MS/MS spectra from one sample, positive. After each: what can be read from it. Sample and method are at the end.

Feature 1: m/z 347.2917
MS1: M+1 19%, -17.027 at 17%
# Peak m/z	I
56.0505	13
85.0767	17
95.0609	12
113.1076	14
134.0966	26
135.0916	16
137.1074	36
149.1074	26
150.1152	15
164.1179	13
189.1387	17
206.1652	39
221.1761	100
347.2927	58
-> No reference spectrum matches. Formula: undetermined. By mass alone: 137.1074 C8H13N2+, 113.1076 C6H13N2+, 95.0609 C5H7N2+, 85.0767 C4H9N2+, 56.0505 C3H6N+. Retention 1066 s. Collision energy 40.

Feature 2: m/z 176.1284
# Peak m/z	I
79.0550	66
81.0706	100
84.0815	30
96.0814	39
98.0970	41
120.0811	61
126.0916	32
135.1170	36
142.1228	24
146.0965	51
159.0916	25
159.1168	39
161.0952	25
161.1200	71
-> Best ion formula, uncertain: C8H18NO3+. The spectrum may be mixed. Retention 1020 s. Collision energy 40.

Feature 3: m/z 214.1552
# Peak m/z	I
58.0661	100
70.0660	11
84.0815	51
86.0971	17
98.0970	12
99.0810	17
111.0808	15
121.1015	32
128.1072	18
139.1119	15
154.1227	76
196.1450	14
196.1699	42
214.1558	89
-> Best ion formula, uncertain: C10H20N3O2+. Confidence 0.76. The spectrum may be mixed. Retention 894 s. Collision energy 40.
Annotated peaks: 214.1558 precursor; 196.1450 C10H18N3O+; 154.1227 C9H16NO+; 139.1119 C9H15O+; 128.1072 C7H14NO+; 121.1015 C9H13+; 111.0808 C7H11O+; 99.0810 C6H11O+; 98.0970 C6H12N+; 86.0971 C5H12N+; 84.0815 C5H10N+; 70.0660 C4H8N+; 58.0661 C3H8N+

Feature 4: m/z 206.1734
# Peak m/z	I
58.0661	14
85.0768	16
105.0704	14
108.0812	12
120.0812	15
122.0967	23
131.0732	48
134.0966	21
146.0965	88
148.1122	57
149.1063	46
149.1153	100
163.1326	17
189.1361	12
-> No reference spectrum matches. Formula: undetermined. The spectrum may be mixed. Retention 945 s. Collision energy 40.

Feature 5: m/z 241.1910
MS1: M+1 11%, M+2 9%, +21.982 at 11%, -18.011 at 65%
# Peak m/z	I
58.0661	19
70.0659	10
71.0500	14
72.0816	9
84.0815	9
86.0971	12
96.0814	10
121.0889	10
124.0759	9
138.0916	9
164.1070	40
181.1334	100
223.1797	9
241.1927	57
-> Composition C13H25N2O2+; not identified further. This ion alone may not settle the call. Confidence 0.91. Retention 1069 s. Collision energy 40.
Annotated peaks: 241.1927 precursor; 164.1070 C10H14NO+; 138.0916 C8H12NO+; 124.0759 C7H10NO+; 121.0889 C8H11N+•; 96.0814 C6H10N+; 86.0971 C5H12N+; 84.0815 C5H10N+; 72.0816 C4H10N+; 71.0500 C4H7O+; 70.0659 C4H8N+; 58.0661 C3H8N+

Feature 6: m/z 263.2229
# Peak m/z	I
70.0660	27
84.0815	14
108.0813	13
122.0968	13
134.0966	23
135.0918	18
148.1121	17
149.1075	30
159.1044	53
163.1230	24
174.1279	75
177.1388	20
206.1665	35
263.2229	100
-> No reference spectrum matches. Formula: undetermined. By mass alone: 174.1279 C12H16N+, 149.1075 C9H13N2+, 108.0813 C7H10N+, 84.0815 C5H10N+, 70.0660 C4H8N+. The spectrum may be mixed. Retention 1019 s. Collision energy 40.

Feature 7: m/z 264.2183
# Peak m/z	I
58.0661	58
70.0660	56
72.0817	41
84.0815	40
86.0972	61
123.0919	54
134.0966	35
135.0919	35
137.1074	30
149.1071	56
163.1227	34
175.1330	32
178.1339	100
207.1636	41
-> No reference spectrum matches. Formula: undetermined. By mass alone: 137.1074 C8H13N2+, 123.0919 C7H11N2+, 86.0972 C5H12N+, 72.0817 C4H10N+, 58.0661 C3H8N+. The spectrum may be mixed. Retention 945 s. Collision energy 40.

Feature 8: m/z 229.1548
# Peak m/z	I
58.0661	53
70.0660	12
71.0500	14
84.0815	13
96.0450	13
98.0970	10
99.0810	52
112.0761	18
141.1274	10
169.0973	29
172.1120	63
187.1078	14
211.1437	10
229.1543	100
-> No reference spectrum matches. Formula: undetermined. By mass alone: 112.0761 C6H10NO+, 99.0810 C6H11O+, 98.0970 C6H12N+, 96.0450 C5H6NO+, 84.0815 C5H10N+, 71.0500 C4H7O+, 70.0660 C4H8N+, 58.0661 C3H8N+. The spectrum may be mixed. Retention 1078 s. Collision energy 40.

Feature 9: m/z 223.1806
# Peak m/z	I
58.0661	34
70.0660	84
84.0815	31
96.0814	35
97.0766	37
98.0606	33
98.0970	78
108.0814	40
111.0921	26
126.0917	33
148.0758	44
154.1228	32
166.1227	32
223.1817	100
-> Best ion formula, uncertain: C13H23N2O+. This ion alone may not settle the call. Confidence 0.89. The spectrum may be mixed. Retention 989 s. Collision energy 40.
Annotated peaks: 223.1817 precursor; 166.1227 C10H16NO+; 154.1228 C9H16NO+; 126.0917 C7H12NO+; 111.0921 C6H11N2+; 108.0814 C7H10N+; 98.0970 C6H12N+; 98.0606 C5H8NO+; 97.0766 C5H9N2+; 96.0814 C6H10N+; 84.0815 C5H10N+; 70.0660 C4H8N+; 58.0661 C3H8N+

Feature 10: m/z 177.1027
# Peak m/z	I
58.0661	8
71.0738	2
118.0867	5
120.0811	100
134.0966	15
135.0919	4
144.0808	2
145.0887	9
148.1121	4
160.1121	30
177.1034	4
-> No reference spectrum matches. Formula: undetermined. By mass alone: 58.0661 C3H8N+. The spectrum may be mixed. Retention 989 s. Collision energy 40.

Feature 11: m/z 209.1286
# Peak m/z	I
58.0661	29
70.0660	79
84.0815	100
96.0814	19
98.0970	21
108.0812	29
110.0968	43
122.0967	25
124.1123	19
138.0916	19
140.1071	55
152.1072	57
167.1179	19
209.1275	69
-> Best ion formula, uncertain: C11H17N2O2+. This ion alone may not settle the call. Confidence 0.69. The spectrum may be mixed. Retention 931 s. Collision energy 40.
Annotated peaks: 209.1275 precursor; 167.1179 C9H15N2O+; 152.1072 C9H14NO+; 140.1071 C8H14NO+; 138.0916 C8H12NO+; 124.1123 C8H14N+; 110.0968 C7H12N+; 108.0812 C7H10N+; 98.0970 C6H12N+; 96.0814 C6H10N+; 84.0815 C5H10N+; 70.0660 C4H8N+; 58.0661 C3H8N+

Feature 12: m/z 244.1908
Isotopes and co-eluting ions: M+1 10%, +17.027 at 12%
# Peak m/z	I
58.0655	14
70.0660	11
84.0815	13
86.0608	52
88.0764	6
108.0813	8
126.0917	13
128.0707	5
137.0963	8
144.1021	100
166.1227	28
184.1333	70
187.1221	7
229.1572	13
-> Best ion formula, uncertain: C13H26NO3+. Confidence 0.76. Retention 1072 s. Collision energy 40.
Annotated peaks: 184.1333 C10H18NO2+; 166.1227 C10H16NO+; 144.1021 C7H14NO2+; 128.0707 C6H10NO2+; 126.0917 C7H12NO+; 108.0813 C7H10N+; 88.0764 C4H10NO+; 86.0608 C4H8NO+; 84.0815 C5H10N+; 70.0660 C4H8N+; 58.0655 C3H8N+

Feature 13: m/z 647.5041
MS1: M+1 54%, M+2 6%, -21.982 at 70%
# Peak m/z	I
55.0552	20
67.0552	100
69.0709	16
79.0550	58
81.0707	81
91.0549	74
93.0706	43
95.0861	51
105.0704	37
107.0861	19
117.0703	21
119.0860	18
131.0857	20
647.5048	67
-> Likely formula C43H68O5 ([M+H-H2O]+, ion C43H67O4+). Confidence 0.88. Retention 896 s. Collision energy 40.
Annotated peaks: 647.5048 precursor; 131.0857 C10H11+; 119.0860 C9H11+; 117.0703 C9H9+; 107.0861 C8H11+; 105.0704 C8H9+; 95.0861 C7H11+; 93.0706 C7H9+; 91.0549 C7H7+; 81.0707 C6H9+; 79.0550 C6H7+; 69.0709 C5H9+; 67.0552 C5H7+; 55.0552 C4H7+

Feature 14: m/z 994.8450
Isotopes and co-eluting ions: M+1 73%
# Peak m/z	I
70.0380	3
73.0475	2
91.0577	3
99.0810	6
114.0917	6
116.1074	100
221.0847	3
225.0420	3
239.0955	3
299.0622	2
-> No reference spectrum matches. Formula: undetermined. By mass alone: 116.1074 C6H14NO+, 99.0810 C6H11O+. Retention 943 s. Collision energy 40.

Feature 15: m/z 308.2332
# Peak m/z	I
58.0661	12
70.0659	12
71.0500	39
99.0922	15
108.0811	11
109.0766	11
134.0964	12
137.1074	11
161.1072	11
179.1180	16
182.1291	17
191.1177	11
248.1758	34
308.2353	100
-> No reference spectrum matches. Formula: undetermined. By mass alone: 137.1074 C8H13N2+, 109.0766 C6H9N2+, 108.0811 C7H10N+, 99.0922 C5H11N2+, 71.0500 C4H7O+, 70.0659 C4H8N+, 58.0661 C3H8N+. The spectrum may be mixed. Retention 1074 s. Collision energy 40.

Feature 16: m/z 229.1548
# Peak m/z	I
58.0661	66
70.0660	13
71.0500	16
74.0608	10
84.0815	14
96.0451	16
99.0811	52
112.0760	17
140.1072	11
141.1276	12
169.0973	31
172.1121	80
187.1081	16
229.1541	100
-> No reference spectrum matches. Formula: undetermined. By mass alone: 112.0760 C6H10NO+, 99.0811 C6H11O+, 96.0451 C5H6NO+, 84.0815 C5H10N+, 74.0608 C3H8NO+, 71.0500 C4H7O+, 70.0660 C4H8N+, 58.0661 C3H8N+. The spectrum may be mixed. Retention 987 s. Collision energy 40.

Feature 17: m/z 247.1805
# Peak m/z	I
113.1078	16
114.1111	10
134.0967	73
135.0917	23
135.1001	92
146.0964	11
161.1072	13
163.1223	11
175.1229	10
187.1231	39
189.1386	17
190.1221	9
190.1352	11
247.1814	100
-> Best ion formula, uncertain: C15H23N2O+. This ion alone may not settle the call. Confidence 0.68. The spectrum may be mixed. Retention 896 s. Collision energy 40.
Annotated peaks: 247.1814 precursor; 187.1231 C12H15N2+; 161.1072 C10H13N2+; 146.0964 C10H12N+; 113.1078 C6H13N2+

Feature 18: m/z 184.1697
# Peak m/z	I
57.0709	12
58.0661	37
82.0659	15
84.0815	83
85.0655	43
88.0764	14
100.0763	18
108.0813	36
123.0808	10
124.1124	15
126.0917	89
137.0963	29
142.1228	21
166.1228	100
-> Best ion formula, uncertain: C11H22NO+. This spectrum alone may not be enough to confirm it. Confidence 0.60. The spectrum may be mixed. Retention 987 s. Collision energy 40.
Annotated peaks: 142.1228 C8H16NO+; 126.0917 C7H12NO+; 124.1124 C8H14N+; 100.0763 C5H10NO+; 88.0764 C4H10NO+; 85.0655 C5H9O+; 84.0815 C5H10N+; 82.0659 C5H8N+; 58.0661 C3H8N+; 57.0709 C4H9+

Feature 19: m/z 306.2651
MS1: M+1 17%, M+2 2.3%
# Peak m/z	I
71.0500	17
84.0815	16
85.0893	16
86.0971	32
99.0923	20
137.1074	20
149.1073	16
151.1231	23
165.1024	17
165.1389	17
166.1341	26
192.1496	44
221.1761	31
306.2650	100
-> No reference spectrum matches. Formula: undetermined. By mass alone: 166.1341 C9H16N3+, 165.1389 C10H17N2+, 151.1231 C9H15N2+, 137.1074 C8H13N2+, 99.0923 C5H11N2+, 86.0971 C5H12N+, 84.0815 C5H10N+, 71.0500 C4H7O+. Retention 1033 s. Collision energy 40.

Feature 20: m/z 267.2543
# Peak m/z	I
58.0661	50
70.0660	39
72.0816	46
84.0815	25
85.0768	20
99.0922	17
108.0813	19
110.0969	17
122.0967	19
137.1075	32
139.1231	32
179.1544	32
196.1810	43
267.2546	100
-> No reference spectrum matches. Formula: undetermined. By mass alone: 139.1231 C8H15N2+, 137.1075 C8H13N2+, 110.0969 C7H12N+, 108.0813 C7H10N+, 99.0922 C5H11N2+, 85.0768 C4H9N2+, 84.0815 C5H10N+, 72.0816 C4H10N+, 70.0660 C4H8N+, 58.0661 C3H8N+. The spectrum may be mixed. Retention 1025 s. Collision energy 40.

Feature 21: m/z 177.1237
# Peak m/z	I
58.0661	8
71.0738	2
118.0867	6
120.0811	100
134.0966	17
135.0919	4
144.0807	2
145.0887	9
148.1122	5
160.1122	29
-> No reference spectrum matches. Formula: undetermined. By mass alone: 118.0867 C5H12NO2+, 58.0661 C3H8N+. The spectrum may be mixed. Retention 893 s. Collision energy 40.

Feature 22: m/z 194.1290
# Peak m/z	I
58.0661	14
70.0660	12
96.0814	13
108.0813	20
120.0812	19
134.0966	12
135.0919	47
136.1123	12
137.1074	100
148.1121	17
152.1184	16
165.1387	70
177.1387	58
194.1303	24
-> Best ion formula, uncertain: C10H16N3O+. Confidence 0.90. The spectrum may be mixed. Retention 1073 s. Collision energy 40.
Possible structures for C10H15N3O [M+H]+ (probability): Sabcomeline, CON=C(C#N)C1CN2CCC1CC2 (0.26); none of these (0.74)
Annotated peaks: 194.1303 precursor; 152.1184 C8H14N3+; 137.1074 C8H13N2+; 136.1123 C9H14N+; 108.0813 C7H10N+; 96.0814 C6H10N+; 70.0660 C4H8N+; 58.0661 C3H8N+

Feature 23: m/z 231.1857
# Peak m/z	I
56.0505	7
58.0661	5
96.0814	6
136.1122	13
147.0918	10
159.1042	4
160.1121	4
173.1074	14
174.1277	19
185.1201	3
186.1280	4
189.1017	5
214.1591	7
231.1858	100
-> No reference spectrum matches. Formula: undetermined. Neutral losses: NH3 to 214.1591. By mass alone: 136.1122 C9H14N+, 96.0814 C6H10N+, 58.0661 C3H8N+, 56.0505 C3H6N+. The spectrum may be mixed. Retention 1032 s. Collision energy 40.

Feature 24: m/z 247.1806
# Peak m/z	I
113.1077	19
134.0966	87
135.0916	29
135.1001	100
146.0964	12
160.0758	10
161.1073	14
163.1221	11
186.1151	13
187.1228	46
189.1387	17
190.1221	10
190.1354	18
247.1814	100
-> Best ion formula, uncertain: C15H23N2O+. This ion alone may not settle the call. Confidence 0.68. The spectrum may be mixed. Retention 970 s. Collision energy 40.
Annotated peaks: 247.1814 precursor; 190.1354 C13H18O+•; 189.1387 C12H17N2+; 161.1073 C10H13N2+; 160.0758 C10H10NO+; 146.0964 C10H12N+; 113.1077 C6H13N2+

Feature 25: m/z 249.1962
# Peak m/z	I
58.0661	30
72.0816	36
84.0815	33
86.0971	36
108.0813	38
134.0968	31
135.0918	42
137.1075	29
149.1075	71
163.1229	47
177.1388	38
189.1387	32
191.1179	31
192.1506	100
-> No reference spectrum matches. Formula: undetermined. By mass alone: 149.1075 C9H13N2+, 137.1075 C8H13N2+, 108.0813 C7H10N+, 86.0971 C5H12N+, 84.0815 C5H10N+, 72.0816 C4H10N+, 58.0661 C3H8N+. The spectrum may be mixed. Retention 982 s. Collision energy 40.

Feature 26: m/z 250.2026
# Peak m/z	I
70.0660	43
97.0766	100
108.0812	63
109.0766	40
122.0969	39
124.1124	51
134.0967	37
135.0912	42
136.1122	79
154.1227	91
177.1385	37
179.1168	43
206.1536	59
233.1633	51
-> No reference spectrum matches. Ranked ion formulas (unconfirmed): C13H24N5+, score 0.15. By mass alone: 109.0766 C6H9N2+, 97.0766 C5H9N2+. The spectrum may be mixed. Retention 894 s. Collision energy 40.

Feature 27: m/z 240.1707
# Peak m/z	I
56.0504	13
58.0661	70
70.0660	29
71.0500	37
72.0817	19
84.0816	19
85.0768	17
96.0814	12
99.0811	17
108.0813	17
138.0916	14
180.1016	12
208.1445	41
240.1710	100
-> Best ion formula, uncertain: C12H22N3O2+. This ion alone may not settle the call. Confidence 0.76. The spectrum may be mixed. Retention 898 s. Collision energy 40.
Annotated peaks: 240.1710 precursor; 138.0916 C8H12NO+; 108.0813 C7H10N+; 99.0811 C6H11O+; 96.0814 C6H10N+; 85.0768 C4H9N2+; 84.0816 C5H10N+; 72.0817 C4H10N+; 71.0500 C4H7O+; 70.0660 C4H8N+; 58.0661 C3H8N+; 56.0504 C3H6N+

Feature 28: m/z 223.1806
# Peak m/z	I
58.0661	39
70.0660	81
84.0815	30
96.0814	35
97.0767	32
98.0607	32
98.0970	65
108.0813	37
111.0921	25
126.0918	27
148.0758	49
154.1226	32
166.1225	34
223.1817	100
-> Best ion formula, uncertain: C13H23N2O+. This ion alone may not settle the call. Confidence 0.89. The spectrum may be mixed. Retention 1072 s. Collision energy 40.
Annotated peaks: 223.1817 precursor; 154.1226 C9H16NO+; 126.0918 C7H12NO+; 111.0921 C6H11N2+; 108.0813 C7H10N+; 98.0970 C6H12N+; 98.0607 C5H8NO+; 97.0767 C5H9N2+; 96.0814 C6H10N+; 84.0815 C5H10N+; 70.0660 C4H8N+; 58.0661 C3H8N+

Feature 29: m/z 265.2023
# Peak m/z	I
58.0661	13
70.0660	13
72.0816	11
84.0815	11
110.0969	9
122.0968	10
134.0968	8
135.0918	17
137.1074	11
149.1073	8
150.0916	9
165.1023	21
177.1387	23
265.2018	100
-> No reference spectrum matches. Formula: undetermined. By mass alone: 137.1074 C8H13N2+, 110.0969 C7H12N+, 84.0815 C5H10N+, 72.0816 C4H10N+, 70.0660 C4H8N+, 58.0661 C3H8N+. The spectrum may be mixed. Retention 944 s. Collision energy 40.

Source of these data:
Species: Mus musculus
Mass spectrometer: Thermo Q Exactive Plus Orbitrap
Treatment: transverse aortic constriction
Time: 8 weeks post-surgery
Genotype: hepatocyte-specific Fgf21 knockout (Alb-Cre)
Material: heart
Method: positive ion mode, reversed phase C18
Run details: surgery: TAC
Title: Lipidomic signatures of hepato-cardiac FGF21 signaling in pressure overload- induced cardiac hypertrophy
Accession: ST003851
